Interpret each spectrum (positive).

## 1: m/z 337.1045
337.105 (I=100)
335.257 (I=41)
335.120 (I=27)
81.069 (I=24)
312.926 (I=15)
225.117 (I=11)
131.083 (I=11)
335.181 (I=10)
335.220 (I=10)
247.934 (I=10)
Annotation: Tentative composition C18H18NaO5+. This ion alone may not settle the call. tR 451 s.

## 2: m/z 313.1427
313.143 (I=100) <C19H21O4+ (precursor)>
257.079 (I=15) <C15H13O4+ (loss of C4H8)>
271.097 (I=8) <C16H15O4+ (loss of C3H6)>
215.068 (I=5) <C13H11O3+ (loss of C6H10O)>
149.061 (I=5)
215.036 (I=4)
203.034 (I=3) <C11H7O4+>
229.048 (I=2) <C13H9O4+ (loss of C6H12)>
239.071 (I=2) <C15H11O3+ (loss of C4H10O)>
245.082 (I=2) <C14H13O4+ (loss of C5H8)>
Annotation: C19H21O4+; most likely C19H20O4 as [M+H]+. No structure assigned. Confidence 0.88. tR 452 s.
Chance of each structure for C19H20O4 [M+H]+: C=CC(C)(C)c1c2c(c(O)c3ccc(=O)oc13)C=CC(C)(C)O2 0.11 | other 0.89

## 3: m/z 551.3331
551.333 (I=100) <C32H48NaO6+ (precursor)>
491.314 (I=12)
268.170 (I=5)
548.241 (I=5)
266.153 (I=3)
492.322 (I=2)
549.256 (I=2)
269.177 (I=2)
157.101 (I=2) <C12H13+>
398.274 (I=1)
Annotation: Tentative composition C32H48NaO6+. Confidence 0.57. tR 454 s.

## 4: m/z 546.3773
397.272 (I=100) <C26H37O3+>
469.333 (I=50) <C30H45O4+ (loss of C2H7NO2)>
398.276 (I=29)
491.313 (I=23)
470.328 (I=19) <C29H44NO4+ (loss of C3H8O2)>
109.062 (I=13)
379.264 (I=12)
289.211 (I=12)
351.266 (I=12) <C25H35O+>
159.115 (I=11) <C12H15+>
Annotation: C32H52NO6+; most likely C32H48O6 as [M+NH4]+. No structure assigned. Confidence 0.90. tR 454 s.

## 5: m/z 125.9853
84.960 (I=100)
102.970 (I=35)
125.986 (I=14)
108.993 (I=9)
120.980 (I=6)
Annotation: Likely calcium adduct ion: CaC3H4NO2+. Confidence 0.65. tR 457 s.

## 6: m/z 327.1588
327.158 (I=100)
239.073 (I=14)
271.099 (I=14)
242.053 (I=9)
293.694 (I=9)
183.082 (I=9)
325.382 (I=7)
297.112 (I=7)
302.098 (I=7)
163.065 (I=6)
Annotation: Tentative composition C20H23O4+. tR 457 s.

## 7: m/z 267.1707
165.103 (I=100) <C9H13N2O+>
267.168 (I=18) <C14H23N2O3+ (precursor)>
137.109 (I=14)
219.075 (I=12)
221.147 (I=9)
233.935 (I=7)
265.042 (I=6)
213.780 (I=5)
245.089 (I=5)
137.067 (I=5)
Annotation: Tentative composition C14H23N2O3+. Confidence 0.54. tR 458 s.

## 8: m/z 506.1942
506.194 (I=100) <C30H29NNaO5+ (precursor)>
265.084 (I=51)
264.099 (I=21)
266.153 (I=20) <C18H20NO+>
264.138 (I=8) <C18H18NO+>
266.088 (I=8)
238.158 (I=7) <C17H20N+>
503.276 (I=7)
208.109 (I=6) <C13H15NNa+>
267.156 (I=5)
Annotation: Tentative composition C30H29NNaO5+. Confidence 0.62. tR 460 s.
Chance of each structure for C30H29NO5 [M+Na]+: COc1ccc2ccc(=O)oc2c1C=CC1(C)CC(C=C(C)C)c2c(c3ccccc3n(C)c2=O)O1 (in silico) 0.14 | other 0.86

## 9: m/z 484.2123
242.117 (I=100) <C15H16NO2+>
484.211 (I=60) <C30H30NO5+ (precursor)>
428.147 (I=13) <C26H22NO5+ (loss of C4H8)>
243.121 (I=13)
200.070 (I=9) <C12H10NO2+>
200.108 (I=7) <C13H14NO+>
227.096 (I=6)
224.103 (I=5)
189.055 (I=5) <C11H9O3+>
188.072 (I=4) <C11H10NO2+>
Annotation: Tentative composition C30H30NO5+. Confidence 0.84. tR 461 s.

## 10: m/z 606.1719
606.173 (I=100)
362.099 (I=36)
361.093 (I=21)
363.102 (I=17)
251.067 (I=12)
267.060 (I=11) <C14H12NaO4+>
340.121 (I=7)
269.081 (I=5) <C16H13O4+>
587.240 (I=5)
252.071 (I=5)
Annotation: [M+Na]+ of C33H29NO9; a weak lead is Cn1c2c(OC3c4c(ccc5ccc(=O)oc45)OC(C)(C)C3O)c(O)ccc2c(=O)c2c(O)cc3c(c21)C=CC(C)(C)O3 or something close to it. Class: Quinolines and derivatives. A better scan would help confirm this. Confidence 0.50. tR 463 s.
Chance of each structure for C33H29NO9 [M+Na]+: Cn1c2c(OC3c4c(ccc5ccc(=O)oc45)OC(C)(C)C3O)c(O)ccc2c(=O)c2c(O)cc3c(c21)C=CC(C)(C)O3 0.15 | other 0.85

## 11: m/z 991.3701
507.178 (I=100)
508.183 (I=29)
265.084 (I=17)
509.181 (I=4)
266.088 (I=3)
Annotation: Tentative composition C60H56NaO12+. Class: Coumarins and derivatives. Confidence 0.70. tR 464 s.

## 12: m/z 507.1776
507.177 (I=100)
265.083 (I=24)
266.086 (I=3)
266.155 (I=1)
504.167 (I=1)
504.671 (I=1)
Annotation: Tentative composition C30H28NaO6+. A better scan would help confirm this. Confidence 0.84. tR 465 s.

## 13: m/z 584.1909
340.118 (I=100) <C19H18NO5+>
584.193 (I=31) <C33H30NO9+ (precursor)>
339.110 (I=19)
341.120 (I=17)
324.086 (I=11) <C18H14NO5+>
310.070 (I=9) <C17H12NO5+>
284.055 (I=9) <C15H10NO5+>
325.091 (I=7) <C15H17O8+>
311.074 (I=4)
342.122 (I=3)
Annotation: [M+H]+ of C33H29NO9; a weak lead is Cn1c2c(OC3c4c(ccc5ccc(=O)oc45)OC(C)(C)C3O)c(O)ccc2c(=O)c2c(O)cc3c(c21)C=CC(C)(C)O3 or something close to it. Class: Quinolines and derivatives. Confidence 0.52. tR 465 s.
Chance of each structure for C33H29NO9 [M+H]+: Cn1c2c(OC3c4c(ccc5ccc(=O)oc45)OC(C)(C)C3O)c(O)ccc2c(=O)c2c(O)cc3c(c21)C=CC(C)(C)O3 0.41 | other 0.59

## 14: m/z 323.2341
98.984 (I=100) <H4O4P+>
271.081 (I=33)
262.075 (I=20)
116.996 (I=17)
280.086 (I=13)
272.077 (I=6)
113.131 (I=6) <C8H17+>
281.081 (I=5)
264.070 (I=3)
289.087 (I=3)
Annotation: [M+H]+ of C16H35O4P; best candidate, uncertain: Bis(2-ethylhexyl) phosphate, CCCCC(CC)COP(=O)(O)OCC(CC)CCCC. Class: Organic phosphoric acids and derivatives. Confidence 0.59. tR 465 s.
Chance of each structure for C16H35O4P [M+H]+: Bis(2-ethylhexyl) phosphate, CCCCC(CC)COP(=O)(O)OCC(CC)CCCC 0.59 | other 0.41

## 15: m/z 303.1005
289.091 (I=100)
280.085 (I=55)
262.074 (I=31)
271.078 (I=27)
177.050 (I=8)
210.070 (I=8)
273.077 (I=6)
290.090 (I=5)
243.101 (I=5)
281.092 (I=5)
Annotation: Reads as metal adduct ion. Confidence 0.60. tR 470 s.

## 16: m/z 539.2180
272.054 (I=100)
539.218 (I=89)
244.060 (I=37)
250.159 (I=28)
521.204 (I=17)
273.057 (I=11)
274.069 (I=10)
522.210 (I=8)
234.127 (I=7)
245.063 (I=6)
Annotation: Neutral losses: H2O to 521.204. Formula candidates: C24H35N4O8S+ 0.14. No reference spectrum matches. tR 472 s.

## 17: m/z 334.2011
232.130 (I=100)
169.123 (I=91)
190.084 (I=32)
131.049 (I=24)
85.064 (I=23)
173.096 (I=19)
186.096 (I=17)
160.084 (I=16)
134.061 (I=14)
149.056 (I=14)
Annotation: Tentative composition C19H28NO4+. Much of the strong signal is not assigned to this ion. tR 473 s.

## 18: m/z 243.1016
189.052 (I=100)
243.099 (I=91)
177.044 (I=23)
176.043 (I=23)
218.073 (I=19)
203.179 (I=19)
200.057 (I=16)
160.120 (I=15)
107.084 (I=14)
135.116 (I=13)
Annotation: Tentative composition C15H15O3+. tR 475 s.

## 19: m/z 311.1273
311.128 (I=100) <C19H19O4+ (precursor)>
269.080 (I=11) <C16H13O4+ (loss of C3H6)>
283.132 (I=4) <C18H19O3+ (loss of CO)>
257.081 (I=4) <C15H13O4+ (loss of C4H6)>
253.052 (I=4)
213.090 (I=3) <C14H13O2+ (loss of C5H6O2)>
255.060 (I=2)
215.033 (I=2) <C12H7O4+ (loss of C7H12)>
241.094 (I=2)
281.082 (I=2) <C17H13O4+ (loss of C2H6)>
Annotation: Tentative composition C19H19O4+. Confidence 0.81. tR 476 s.
Chance of each structure for C19H18O4 [M+H]+: Dipetalolactone, CC1(C)C=Cc2c(c3c(c4ccc(=O)oc24)OC(C)(C)C=C3)O1 0.18 | other 0.82

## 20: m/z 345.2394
345.240 (I=100) <C20H34NaO3+ (precursor)>
243.171 (I=100) <C15H24NaO+>
125.056 (I=76) <C5H10NaO2+>
81.031 (I=64) <C3H6NaO+>
163.147 (I=17) <C12H19+>
143.067 (I=15) <C5H12NaO3+>
244.175 (I=14)
261.183 (I=14)
183.099 (I=10) <C8H16NaO3+>
203.177 (I=10)
Annotation: C20H34NaO3+; most likely C20H34O3 as [M+Na]+. No structure assigned. Confidence 0.85. tR 481 s.
Chance of each structure for C20H34O3 [M+Na]+: CC(C)CC(=O)OC1CC2(C)OC(C)(C)C1CC1C(C)CCC12 0.11 | CC1=CCC2(C)CCC(O)(C(C)C)C2C(OC(=O)CC(C)C)C1 0.05 | CCC(C)C(=O)OC(C)(C)C12CC3CC(C1)C(C(C)(C)O)(C3)C2 0.04 | other 0.80

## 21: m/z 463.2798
337.273 (I=100) <C21H37O3+>
338.277 (I=21)
379.213 (I=13)
183.041 (I=9) <C5H12O5P+>
195.054 (I=8)
177.043 (I=5)
127.016 (I=5) <C2H8O4P+>
201.052 (I=5) <C5H14O6P+>
155.009 (I=4)
263.239 (I=3)
Annotation: [M+H]+ of C23H43O7P; a weak lead is CCCCCC=CCC=CCCCCCCCC(=O)OCC(O)COP(=O)(O)OCC or something close to it. Class: Glycerophospholipids. Confidence 0.52. tR 483 s.
Chance of each structure for C23H43O7P [M+H]+: CCCCCC=CCC=CCCCCCCCC(=O)OCC(O)COP(=O)(O)OCC 0.41 | CCCCCC=CCC=CCCCCCCCC(=O)OC(CO)COP(=O)(O)OCC (in silico) 0.05 | other 0.54

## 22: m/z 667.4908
345.240 (I=100)
243.172 (I=26)
346.243 (I=21)
125.057 (I=12) <C5H10NaO2+>
81.031 (I=6) <C3H6NaO+>
163.148 (I=5) <C12H19+>
349.142 (I=5)
244.175 (I=3)
Annotation: Tentative composition C40H68NaO6+. Confidence 0.57. tR 483 s.

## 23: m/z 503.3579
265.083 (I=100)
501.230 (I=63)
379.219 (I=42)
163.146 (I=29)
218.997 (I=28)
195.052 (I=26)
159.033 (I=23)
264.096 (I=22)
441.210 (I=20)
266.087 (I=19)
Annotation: No formula scored well. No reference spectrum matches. tR 484 s.

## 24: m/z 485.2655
242.117 (I=100)
485.264 (I=68) <C23H43NaO7P+ (precursor)>
148.997 (I=28) <C2H7NaO4P+>
243.119 (I=17)
428.151 (I=14)
200.072 (I=10)
337.277 (I=8)
242.086 (I=6)
338.275 (I=5)
429.154 (I=5)
Annotation: [M+Na]+ of C23H43O7P; a weak lead is CCCCCC=CCC=CCCCCCCCC(=O)OCC(O)COP(=O)(O)OCC or something close to it. A better scan would help confirm this. Confidence 0.66. tR 485 s.
Chance of each structure for C23H43O7P [M+Na]+: CCCCCC=CCC=CCCCCCCCC(=O)OCC(O)COP(=O)(O)OCC 0.66 | other 0.34

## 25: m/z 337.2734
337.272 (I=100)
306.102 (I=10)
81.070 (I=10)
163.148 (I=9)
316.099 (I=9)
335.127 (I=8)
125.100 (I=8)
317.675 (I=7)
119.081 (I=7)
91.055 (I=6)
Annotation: Tentative composition C21H37O3+. tR 485 s.

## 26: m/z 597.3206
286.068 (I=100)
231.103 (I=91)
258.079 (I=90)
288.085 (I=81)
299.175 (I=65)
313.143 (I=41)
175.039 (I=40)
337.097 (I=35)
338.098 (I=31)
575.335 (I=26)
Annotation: Composition C38H45O6+; not identified further. A better scan would help confirm this. Much of the strong signal is not assigned to this ion. tR 490 s.

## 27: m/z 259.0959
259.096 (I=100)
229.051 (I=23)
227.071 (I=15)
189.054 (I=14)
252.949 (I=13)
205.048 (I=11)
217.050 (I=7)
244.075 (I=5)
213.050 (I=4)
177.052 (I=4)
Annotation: Composition C15H15O4+; not identified further. tR 491 s.

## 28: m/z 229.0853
229.086 (I=100) <C14H13O3+ (precursor)>
175.039 (I=17) <C10H7O3+ (loss of C4H6)>
187.041 (I=9)
187.076 (I=5) <C12H11O2+ (loss of C2H2O)>
159.045 (I=4) <C10H7O2+ (loss of C4H6O)>
214.061 (I=4)
201.054 (I=3) <C12H9O3+ (loss of C2H4)>
213.057 (I=3)
147.045 (I=3) <C9H7O2+ (loss of C5H6O)>
173.061 (I=3) <C11H9O2+ (loss of C3H4O)>
Annotation: C14H13O3+; most likely C14H12O3 as [M+H]+. No structure assigned. Class: Coumarins and derivatives. Confidence 0.82. tR 492 s.
Chance of each structure for C14H12O3 [M+H]+: Seselin, CC1(C)C=Cc2c(ccc3ccc(=O)oc23)O1 0.09 | angenomalin, C=C(C)C1Cc2c(ccc3ccc(=O)oc23)O1 0.07 | other 0.84

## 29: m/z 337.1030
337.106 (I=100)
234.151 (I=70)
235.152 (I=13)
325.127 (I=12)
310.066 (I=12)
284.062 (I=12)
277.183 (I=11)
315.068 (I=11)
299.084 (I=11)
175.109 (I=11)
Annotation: No formula scored well. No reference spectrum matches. tR 494 s.

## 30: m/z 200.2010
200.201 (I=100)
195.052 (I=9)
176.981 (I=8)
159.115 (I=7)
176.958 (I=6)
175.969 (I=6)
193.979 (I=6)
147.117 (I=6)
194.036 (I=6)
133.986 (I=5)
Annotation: Tentative composition C12H26NO+. tR 498 s.

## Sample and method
Organism or sample type: Citrus sinensis
Instrument: maXis 4G
Preparation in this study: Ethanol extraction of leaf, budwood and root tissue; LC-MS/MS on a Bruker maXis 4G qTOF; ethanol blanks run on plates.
Strain: Ruby Red scion
Extract: ethanol
Genotype: rootstock 897 (Cleo x Flying Dragon Trifoliate)
Material: Roots
Health: Survivor
Disease rating: 2
Setting: orchard grove
Title: UCR citrus survivor study orchard samples 2016 2017
MassIVE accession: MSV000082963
